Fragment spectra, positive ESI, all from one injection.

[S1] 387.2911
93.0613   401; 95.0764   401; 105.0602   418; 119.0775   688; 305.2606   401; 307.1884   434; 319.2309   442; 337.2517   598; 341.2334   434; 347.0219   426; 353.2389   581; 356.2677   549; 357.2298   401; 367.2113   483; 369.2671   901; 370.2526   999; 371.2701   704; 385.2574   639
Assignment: Tentative composition C25H39O3+. This ion alone may not settle the call. Much of the strong signal is not assigned to this ion. RT = 23.1 min

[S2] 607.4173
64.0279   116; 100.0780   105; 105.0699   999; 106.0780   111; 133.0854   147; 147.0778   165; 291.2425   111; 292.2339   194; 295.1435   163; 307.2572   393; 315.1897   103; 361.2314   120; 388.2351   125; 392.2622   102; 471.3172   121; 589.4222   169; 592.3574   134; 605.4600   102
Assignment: Fragments with one fitting formula: 105.0699 C8H9+. Formula: undetermined. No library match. RT = 23.2 min

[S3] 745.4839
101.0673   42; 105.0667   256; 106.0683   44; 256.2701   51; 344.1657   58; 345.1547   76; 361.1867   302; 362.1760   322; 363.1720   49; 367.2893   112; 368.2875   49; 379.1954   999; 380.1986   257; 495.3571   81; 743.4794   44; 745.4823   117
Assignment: Ranked ion formulas (unconfirmed): C38H69N2O12+ (score 0.27, explains 84%). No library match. RT = 23.3 min

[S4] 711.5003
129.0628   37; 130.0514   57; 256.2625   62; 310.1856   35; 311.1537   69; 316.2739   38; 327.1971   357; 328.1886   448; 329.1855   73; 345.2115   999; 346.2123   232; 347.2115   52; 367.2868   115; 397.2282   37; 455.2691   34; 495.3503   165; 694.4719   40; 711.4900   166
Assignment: Ranked ion formulas (unconfirmed): C35H71N2O12+ (score 0.08, explains 97%). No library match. RT = 23.3 min

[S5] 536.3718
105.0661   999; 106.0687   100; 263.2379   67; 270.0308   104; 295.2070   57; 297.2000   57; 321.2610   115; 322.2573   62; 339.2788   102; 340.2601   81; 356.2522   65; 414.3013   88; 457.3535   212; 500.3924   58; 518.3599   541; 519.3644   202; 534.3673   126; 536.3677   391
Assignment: Losses from the precursor: H2O to 518.3599. Ranked ion formulas (unconfirmed): C29H50N3O6+ (score 0.24, explains 87%). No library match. RT = 23.5 min

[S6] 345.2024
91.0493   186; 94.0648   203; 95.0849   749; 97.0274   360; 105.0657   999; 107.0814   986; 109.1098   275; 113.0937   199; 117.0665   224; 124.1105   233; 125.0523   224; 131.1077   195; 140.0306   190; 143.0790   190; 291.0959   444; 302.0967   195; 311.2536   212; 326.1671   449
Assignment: Fragments with one fitting formula: 131.1077 C7H15O2+. Ranked ion formulas (unconfirmed): C16H29N2O6+ (score 0.15, explains 67%). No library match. RT = 23.5 min

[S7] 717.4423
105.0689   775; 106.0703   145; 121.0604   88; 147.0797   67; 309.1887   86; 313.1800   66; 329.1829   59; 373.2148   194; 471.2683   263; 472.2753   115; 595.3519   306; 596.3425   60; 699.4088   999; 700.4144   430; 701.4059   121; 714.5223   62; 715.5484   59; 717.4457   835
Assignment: Ranked ion formulas (unconfirmed): C38H61N4O9+ (score 0.24, explains 86%). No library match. RT = 24.0 min

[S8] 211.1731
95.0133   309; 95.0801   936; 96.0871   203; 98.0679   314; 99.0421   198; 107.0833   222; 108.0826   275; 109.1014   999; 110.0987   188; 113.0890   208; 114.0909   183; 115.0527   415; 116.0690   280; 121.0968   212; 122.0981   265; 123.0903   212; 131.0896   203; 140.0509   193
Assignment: Formula: undetermined. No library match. RT = 24.0 min

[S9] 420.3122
95.0832   66; 105.0645   143; 107.0823   69; 109.1005   52 C8H13+; 147.1152   36; 307.2472   40; 325.2496   374 C23H33O+ loss of C2H9NO3; 326.2522   72; 335.2332   85 C24H31O+ loss of CH11NO3; 336.2422   40; 353.2508   154; 354.2485   41; 371.2563   999 C24H35O3+ loss of CH7NO; 372.2599   177; 373.2654   35; 385.2762   69 C25H37O3+ loss of H2O + NH3; 403.2831   448 C25H39O4+ loss of NH3; 404.2899   60
Assignment: Likely formula C25H38O4 ([M+NH4]+, ion C25H42NO4+). RT = 24.1 min.
Structure candidates for C25H38O4 [M+NH4]+, most likely first: COC(=O)CCC(C)C1CCC2C3CCC4CC(=O)CCC4(C)C3CC(=O)C12C 11%; 5beta-Cholanic acid 3,7-dione methyl ester, COC(=O)CCC(C)C1CCC2C3C(=O)CC4CC(=O)CCC4(C)C3CCC12C 10%; Methyl 3,6-dioxo-5beta-cholan-24-oate, COC(=O)CCC(C)C1CCC2C3CC(=O)C4CC(=O)CCC4(C)C3CCC12C 6%; none of these 73%

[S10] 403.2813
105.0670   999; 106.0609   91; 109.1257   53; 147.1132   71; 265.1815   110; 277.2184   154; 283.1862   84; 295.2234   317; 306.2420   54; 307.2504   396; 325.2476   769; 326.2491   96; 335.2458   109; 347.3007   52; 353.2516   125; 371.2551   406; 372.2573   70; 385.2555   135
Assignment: Tentative composition C25H39O4+. This ion alone may not settle the call. Much of the strong signal is not assigned to this ion. RT = 24.1 min

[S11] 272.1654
95.0874   33; 98.0870   23; 102.0434   23; 103.0525   76 C8H7+; 112.0209   25; 114.0547   29 C5H8NO2+; 115.0554   472 C9H7+; 116.0526   84; 128.0589   59; 141.0533   58; 142.0637   64 C10H8N+; 169.0855   24; 182.0963   26; 254.1555   668 C17H20NO+ loss of H2O; 255.1553   145; 256.1817   34; 270.1548   103; 272.1648   999 C17H22NO2+ precursor
Assignment: Tentative composition C17H22NO2+. RT = 24.3 min

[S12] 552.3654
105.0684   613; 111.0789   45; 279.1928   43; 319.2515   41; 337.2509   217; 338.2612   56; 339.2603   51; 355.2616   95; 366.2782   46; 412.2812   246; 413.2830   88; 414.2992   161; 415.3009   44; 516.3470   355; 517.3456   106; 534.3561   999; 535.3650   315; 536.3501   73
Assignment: Losses from the precursor: H2O to 534.3561. Ranked ion formulas (unconfirmed): C32H51NNaO5+ (score 0.35, explains 97%). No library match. RT = 24.3 min

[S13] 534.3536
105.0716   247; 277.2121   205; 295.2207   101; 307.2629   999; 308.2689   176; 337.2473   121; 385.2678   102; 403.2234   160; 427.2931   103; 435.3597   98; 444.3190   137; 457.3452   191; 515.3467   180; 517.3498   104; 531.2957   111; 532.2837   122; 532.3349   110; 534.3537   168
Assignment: Formula: undetermined. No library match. RT = 24.4 min

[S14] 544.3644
105.0681   48 C8H9+; 107.0850   32; 337.2509   47 C24H33O+; 355.2621   999 C24H35O2+; 356.2654   241; 373.2729   279 C24H37O3+; 374.2768   62; 491.3134   40 C32H43O4+ loss of 2 H2O + NH3
Assignment: Likely formula C32H46O6 ([M+NH4]+, ion C32H50NO6+). RT = 24.5 min

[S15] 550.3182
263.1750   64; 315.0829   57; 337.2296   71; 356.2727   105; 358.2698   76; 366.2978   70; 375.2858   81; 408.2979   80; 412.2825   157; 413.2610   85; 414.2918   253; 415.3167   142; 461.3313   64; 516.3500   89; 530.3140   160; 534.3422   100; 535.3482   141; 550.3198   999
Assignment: Losses from the precursor: HF to 530.3140. Formula: undetermined. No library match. RT = 24.5 min

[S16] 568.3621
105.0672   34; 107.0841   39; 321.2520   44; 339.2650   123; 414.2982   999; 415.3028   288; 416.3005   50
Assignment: Formula: undetermined. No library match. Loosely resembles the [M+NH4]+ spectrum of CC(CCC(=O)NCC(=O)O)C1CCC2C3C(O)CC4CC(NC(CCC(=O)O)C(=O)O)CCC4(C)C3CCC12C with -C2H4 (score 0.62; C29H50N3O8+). RT = 24.5 min

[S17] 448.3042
91.0492   47; 105.0644   39; 107.0839   143 C8H11+; 109.0990   51 C8H13+; 121.0986   35; 259.1982   52; 260.2023   31; 277.2159   999 C18H29O2+; 278.2183   137; 279.2146   31; 295.2260   174 C18H31O3+
Assignment: Tentative composition C26H42NO5+. RT = 24.6 min

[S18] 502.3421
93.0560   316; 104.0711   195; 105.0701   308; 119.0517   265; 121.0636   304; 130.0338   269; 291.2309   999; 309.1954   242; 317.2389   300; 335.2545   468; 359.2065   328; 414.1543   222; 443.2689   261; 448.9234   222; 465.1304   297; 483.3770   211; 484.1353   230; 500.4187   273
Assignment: Losses from the precursor: C3H9N to 443.2689. Fragments with one fitting formula: 104.0711 C4H10NO2+. Formula: undetermined. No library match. RT = 24.8 min

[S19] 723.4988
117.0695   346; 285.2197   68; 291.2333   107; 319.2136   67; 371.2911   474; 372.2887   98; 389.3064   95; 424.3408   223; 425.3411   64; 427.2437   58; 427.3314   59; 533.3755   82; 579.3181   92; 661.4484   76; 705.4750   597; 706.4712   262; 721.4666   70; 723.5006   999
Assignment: Losses from the precursor: NH3 to 706.4712. Formula: undetermined. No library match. RT = 25.0 min

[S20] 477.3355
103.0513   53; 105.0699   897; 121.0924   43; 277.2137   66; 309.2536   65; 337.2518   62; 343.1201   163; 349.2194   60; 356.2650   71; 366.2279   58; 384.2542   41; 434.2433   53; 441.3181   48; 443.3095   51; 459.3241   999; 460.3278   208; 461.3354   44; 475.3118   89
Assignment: Losses from the precursor: H2O to 459.3241. Fragments with one fitting formula: 105.0699 C8H9+. Ranked ion formulas (unconfirmed): C27H45N2O5+ (score 0.21, explains 74%). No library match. RT = 25.5 min

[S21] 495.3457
93.0666   82; 105.0694   651 C8H9+; 106.0695   133; 111.1053   64; 130.0359   461; 131.0520   77; 145.8643   55; 277.2069   77; 337.2421   135; 349.2223   74; 355.2679   61; 369.2796   288 C25H37O2+; 370.2974   73; 425.3712   58; 443.3326   91; 459.3266   999 C32H43O2+ loss of 2 H2O; 460.3260   306; 493.3288   61
Assignment: Tentative composition C32H47O4+. This ion alone may not settle the call. RT = 25.6 min

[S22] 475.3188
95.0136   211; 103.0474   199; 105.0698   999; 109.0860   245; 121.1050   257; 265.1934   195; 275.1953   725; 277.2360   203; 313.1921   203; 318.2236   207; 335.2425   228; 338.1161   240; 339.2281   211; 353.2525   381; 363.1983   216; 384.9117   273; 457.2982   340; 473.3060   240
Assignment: Fragments with one fitting formula: 105.0698 C8H9+. Formula: undetermined. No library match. RT = 25.8 min

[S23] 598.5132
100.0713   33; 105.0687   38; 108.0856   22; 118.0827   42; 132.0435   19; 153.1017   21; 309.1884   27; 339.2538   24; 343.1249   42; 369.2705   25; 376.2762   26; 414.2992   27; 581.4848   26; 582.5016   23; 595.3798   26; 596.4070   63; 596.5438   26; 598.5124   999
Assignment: Losses from the precursor: NH3 to 581.4848. Formula: undetermined. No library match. RT = 26.1 min

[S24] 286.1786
115.0553   208 C9H7+; 116.0539   39; 117.0533   36; 268.1682   999 C18H22NO+ loss of H2O; 269.1779   220; 284.3324   57; 286.1794   968 C18H24NO2+ precursor
Assignment: Tentative composition C18H24NO2+. RT = 26.2 min

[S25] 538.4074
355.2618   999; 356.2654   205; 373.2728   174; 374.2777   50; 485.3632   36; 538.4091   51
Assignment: Likely formula C31H52O6 ([M+NH4]+, ion C31H56NO6+). Much of the strong signal is not assigned to this ion. RT = 26.4 min

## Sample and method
Sample origin: Bacteria (unidentified marine isolate)
Mass spectrometer: micrOTOF-Q II
Preparation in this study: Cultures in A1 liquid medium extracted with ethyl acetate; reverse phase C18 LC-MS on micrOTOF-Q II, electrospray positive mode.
Study design: Marine bacteria isolates were grown in A1 liquid medium and extracted with ethyl acetate for molecular networking. Isolates are annotated with insecticidal and cytotoxic activity and origin.
Material: bacterial culture extract
Method: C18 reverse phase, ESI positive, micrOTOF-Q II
Insecticidal activity class: C
Medium: A1 liquid medium
Extract: ethyl acetate
Title: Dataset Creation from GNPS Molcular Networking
